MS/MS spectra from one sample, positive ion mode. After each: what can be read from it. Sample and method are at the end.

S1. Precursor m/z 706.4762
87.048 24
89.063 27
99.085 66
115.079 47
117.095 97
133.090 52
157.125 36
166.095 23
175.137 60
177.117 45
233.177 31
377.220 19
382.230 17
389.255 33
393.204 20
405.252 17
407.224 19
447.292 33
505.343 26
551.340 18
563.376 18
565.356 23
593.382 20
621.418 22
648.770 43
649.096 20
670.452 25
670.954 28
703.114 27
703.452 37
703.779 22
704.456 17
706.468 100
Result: Precursor loses 2 H2O to 670.452. RT 9.0 min.

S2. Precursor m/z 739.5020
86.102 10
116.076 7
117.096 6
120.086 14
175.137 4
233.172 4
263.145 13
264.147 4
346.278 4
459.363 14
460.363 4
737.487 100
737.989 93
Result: Composition C42H67N4O7+; not identified further. This scan alone may not settle the call. RT 7.9 min.

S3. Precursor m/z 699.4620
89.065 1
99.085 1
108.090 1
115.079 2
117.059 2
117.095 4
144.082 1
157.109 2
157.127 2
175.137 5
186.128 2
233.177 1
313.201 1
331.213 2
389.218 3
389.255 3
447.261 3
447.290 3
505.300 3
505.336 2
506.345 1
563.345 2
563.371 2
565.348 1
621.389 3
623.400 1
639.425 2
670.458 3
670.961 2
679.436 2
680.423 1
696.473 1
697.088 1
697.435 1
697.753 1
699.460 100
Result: No annotation. RT 8.6 min.

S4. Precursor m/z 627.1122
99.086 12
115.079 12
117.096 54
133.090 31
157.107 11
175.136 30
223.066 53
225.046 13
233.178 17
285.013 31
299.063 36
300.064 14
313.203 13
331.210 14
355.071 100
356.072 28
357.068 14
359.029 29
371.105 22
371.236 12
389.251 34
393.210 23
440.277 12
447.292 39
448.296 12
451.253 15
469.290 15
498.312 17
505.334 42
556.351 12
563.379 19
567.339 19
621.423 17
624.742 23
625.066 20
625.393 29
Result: Likely siloxane background ion. RT 9.0 min.

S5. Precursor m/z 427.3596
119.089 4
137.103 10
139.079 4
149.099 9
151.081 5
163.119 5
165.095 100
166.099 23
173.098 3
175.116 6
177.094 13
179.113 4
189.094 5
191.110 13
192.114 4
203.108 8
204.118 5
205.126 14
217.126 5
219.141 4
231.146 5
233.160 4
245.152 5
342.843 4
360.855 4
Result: Composition C29H47O2+; not identified further. This scan alone may not settle the call. Some main peaks are unassigned, so the spectrum may be mixed. RT 8.3 min.

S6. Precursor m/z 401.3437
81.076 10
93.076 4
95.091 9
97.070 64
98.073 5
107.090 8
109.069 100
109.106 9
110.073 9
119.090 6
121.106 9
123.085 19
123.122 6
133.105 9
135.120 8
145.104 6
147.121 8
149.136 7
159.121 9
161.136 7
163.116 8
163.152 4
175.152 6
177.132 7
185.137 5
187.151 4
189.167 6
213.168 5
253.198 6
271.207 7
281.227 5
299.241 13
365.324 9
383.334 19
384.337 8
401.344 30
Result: Likely formula C27H44O2 ([M+H]+, ion C27H45O2+). Some main peaks are unassigned, so the spectrum may be mixed. RT 8.2 min.

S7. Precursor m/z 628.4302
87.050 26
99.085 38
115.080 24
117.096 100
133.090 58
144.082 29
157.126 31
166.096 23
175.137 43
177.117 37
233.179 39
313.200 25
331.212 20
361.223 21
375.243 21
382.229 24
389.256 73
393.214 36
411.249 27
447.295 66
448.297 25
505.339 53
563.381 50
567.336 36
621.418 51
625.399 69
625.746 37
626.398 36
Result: Likely siloxane background ion. This scan alone may not settle the call. RT 9.0 min.

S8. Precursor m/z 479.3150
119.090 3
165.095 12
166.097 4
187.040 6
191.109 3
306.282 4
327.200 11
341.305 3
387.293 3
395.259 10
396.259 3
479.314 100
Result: Likely formula C29H44O4 ([M+Na]+, ion C29H44NaO4+). RT 7.6 min.
Candidates for C29H44O4 [M+Na]+, with the chance of each: CC(C)=CC(O)C(O)C(C)=CCCC(C)=CCCC1(C)CCc2c(C)c(O)c(C)c(C)c2O1 (in silico) (8%) | CC(=CCCC(C)=CCCC1(C)CCc2c(C)c(O)c(C)c(C)c2O1)CCC=C(CO)CO (4%) | none of these (88%)
Fragment ions: m/z 479.314 C29H44NaO4+ precursor | m/z 387.293 C25H39O3+ | m/z 341.305 C21H41O3+ | m/z 327.200 C21H27O3+ | m/z 191.109 C12H15O2+ | m/z 187.040 C11H7O3+

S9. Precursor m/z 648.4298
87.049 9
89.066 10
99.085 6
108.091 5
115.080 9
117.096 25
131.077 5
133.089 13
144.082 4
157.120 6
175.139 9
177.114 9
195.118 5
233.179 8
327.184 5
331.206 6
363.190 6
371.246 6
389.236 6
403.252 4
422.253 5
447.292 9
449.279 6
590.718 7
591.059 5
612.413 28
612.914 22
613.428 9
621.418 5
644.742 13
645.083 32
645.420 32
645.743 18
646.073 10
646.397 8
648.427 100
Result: Precursor loses HCN to 621.418, 2 H2O to 612.413. RT 8.7 min.

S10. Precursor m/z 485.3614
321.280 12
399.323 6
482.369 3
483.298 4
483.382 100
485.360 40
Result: Composition C29H50NaO4+; not identified further. This ion alone may not settle the call. Some main peaks are unassigned, so the spectrum may be mixed. RT 8.1 min.

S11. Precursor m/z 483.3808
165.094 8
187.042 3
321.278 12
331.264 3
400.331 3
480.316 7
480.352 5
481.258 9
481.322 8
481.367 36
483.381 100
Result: Tentative composition C30H52NaO3+. This scan alone may not settle the call. RT 8.1 min.

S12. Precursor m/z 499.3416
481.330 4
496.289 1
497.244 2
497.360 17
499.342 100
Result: Tentative composition C29H48NaO5+. This scan alone may not settle the call. RT 8.1 min.

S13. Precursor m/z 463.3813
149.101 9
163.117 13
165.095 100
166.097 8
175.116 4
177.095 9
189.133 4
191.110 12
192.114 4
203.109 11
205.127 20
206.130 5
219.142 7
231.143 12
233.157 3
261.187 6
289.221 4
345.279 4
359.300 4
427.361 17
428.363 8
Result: Tentative composition C29H51O4+. This ion alone may not settle the call. Some main peaks are unassigned, so the spectrum may be mixed. RT 8.3 min.

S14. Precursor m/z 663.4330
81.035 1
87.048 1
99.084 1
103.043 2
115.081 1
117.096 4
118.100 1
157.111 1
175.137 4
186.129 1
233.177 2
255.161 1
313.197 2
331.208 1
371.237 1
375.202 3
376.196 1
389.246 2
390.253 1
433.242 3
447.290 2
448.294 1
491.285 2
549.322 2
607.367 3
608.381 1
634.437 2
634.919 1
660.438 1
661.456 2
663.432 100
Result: Precursor loses C4H8 to 607.367. RT 8.2 min.

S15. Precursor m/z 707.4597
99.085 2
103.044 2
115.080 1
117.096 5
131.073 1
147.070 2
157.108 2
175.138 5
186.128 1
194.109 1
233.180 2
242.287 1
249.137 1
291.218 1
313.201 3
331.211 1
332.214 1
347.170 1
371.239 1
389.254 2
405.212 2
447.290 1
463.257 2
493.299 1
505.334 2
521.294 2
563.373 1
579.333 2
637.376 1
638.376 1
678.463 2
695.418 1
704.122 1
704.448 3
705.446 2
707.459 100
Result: Tentative composition C34H68NaO13+. This scan alone may not settle the call. RT 8.2 min.

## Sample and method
Organism or sample type: Mus musculus
MS platform: impact
Extract: 50% methanol
Time: day 3 post-infection
Infection phase: post
Latitude and longitude as deposited: 32.84 N, 117.26 W
Material: feces
Treatment: Trypanosoma cruzi infection (CL+Luc)
Method: LC-MS C18 positive ESI, maXis Impact
Health: Chagas disease (infected)
MassIVE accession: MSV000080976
